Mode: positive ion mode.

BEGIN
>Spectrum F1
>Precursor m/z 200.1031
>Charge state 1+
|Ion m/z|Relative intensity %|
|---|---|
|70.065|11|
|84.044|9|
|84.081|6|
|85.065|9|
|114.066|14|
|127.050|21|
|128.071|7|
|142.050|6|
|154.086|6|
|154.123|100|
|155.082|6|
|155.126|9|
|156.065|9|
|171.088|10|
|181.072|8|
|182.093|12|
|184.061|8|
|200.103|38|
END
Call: Mass differences fit H2O to 182.093. Ion formula probably C8H14N3O3+. Elutes at 22 s.

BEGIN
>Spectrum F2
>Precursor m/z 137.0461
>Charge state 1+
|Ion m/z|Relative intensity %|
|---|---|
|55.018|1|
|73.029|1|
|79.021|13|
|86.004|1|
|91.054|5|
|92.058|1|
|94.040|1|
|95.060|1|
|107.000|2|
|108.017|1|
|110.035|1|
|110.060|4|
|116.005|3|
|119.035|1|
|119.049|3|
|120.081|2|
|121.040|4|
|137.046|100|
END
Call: Mass differences fit H2O to 119.035. C5H5N4O+; most likely C5H4N4O as [M+H]+. No structure assigned. Elutes at 20 s.

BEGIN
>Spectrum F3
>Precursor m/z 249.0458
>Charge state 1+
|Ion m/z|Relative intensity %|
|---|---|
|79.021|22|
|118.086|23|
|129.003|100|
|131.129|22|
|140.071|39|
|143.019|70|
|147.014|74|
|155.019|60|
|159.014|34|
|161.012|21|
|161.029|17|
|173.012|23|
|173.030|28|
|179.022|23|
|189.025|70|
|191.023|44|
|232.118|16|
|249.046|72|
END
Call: Mass differences fit C2H4O2 to 189.025. Elutes at 16 s.

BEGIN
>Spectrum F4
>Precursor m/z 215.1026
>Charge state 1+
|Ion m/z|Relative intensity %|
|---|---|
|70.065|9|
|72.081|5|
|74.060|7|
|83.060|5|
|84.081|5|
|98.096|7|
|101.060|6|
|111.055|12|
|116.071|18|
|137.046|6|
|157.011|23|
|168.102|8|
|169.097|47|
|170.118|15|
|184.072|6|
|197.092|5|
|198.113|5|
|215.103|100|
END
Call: Mass differences fit CH2O2 to 169.097, C5H8O4 to 83.060. C9H15N2O4+; most likely C9H14N2O4 as [M+H]+. No structure assigned. Likely class: Carboxylic acids and derivatives. Elutes at 19 s.

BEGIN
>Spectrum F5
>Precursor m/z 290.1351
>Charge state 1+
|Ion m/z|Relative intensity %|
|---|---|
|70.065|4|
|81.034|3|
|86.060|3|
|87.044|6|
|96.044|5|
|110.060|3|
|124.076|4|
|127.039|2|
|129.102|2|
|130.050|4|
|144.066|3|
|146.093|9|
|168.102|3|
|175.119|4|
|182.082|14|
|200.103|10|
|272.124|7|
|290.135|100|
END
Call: Mass differences fit H2O to 272.124. C11H20N3O6+; most likely C11H19N3O6 as [M+H]+. No structure assigned. This scan alone may not settle the call. Elutes at 18 s.

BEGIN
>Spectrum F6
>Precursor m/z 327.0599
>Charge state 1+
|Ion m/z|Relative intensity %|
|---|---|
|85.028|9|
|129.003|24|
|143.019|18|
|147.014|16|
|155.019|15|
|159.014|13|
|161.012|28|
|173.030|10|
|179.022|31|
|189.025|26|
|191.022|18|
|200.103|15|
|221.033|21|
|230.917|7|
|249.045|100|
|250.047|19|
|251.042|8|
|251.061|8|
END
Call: Fragments with one fitting formula: 85.028 C4H5O2+. Elutes at 17 s.

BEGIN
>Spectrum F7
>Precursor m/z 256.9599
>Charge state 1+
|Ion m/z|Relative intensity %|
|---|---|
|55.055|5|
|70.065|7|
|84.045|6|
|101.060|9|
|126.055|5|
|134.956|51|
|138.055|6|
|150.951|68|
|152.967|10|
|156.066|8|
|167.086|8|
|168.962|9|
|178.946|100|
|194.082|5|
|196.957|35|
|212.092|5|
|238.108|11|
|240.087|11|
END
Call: Likely inorganic or metal-containing ion. Elutes at 19 s.

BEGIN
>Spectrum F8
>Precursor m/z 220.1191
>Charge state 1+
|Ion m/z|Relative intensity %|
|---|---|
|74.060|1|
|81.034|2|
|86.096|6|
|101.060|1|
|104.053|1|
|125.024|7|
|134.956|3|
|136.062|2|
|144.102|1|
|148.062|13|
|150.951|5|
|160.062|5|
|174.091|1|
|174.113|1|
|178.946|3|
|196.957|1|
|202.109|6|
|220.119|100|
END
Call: Mass differences fit H2O to 202.109. Likely Zeatin, CC(=CCNc1nc[nH]c2ncnc1-2)CO or a close isomer (C10H13N5O, [M+H]+). Elutes at 19 s.
Possible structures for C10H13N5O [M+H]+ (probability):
- Zeatin, CC(=CCNc1nc[nH]c2ncnc1-2)CO, p=0.47
- 1-(7H-purin-6-yl)piperidin-4-ol, OC1CCN(c2ncnc3nc[nH]c23)CC1, p=0.06
- none of these, p=0.47
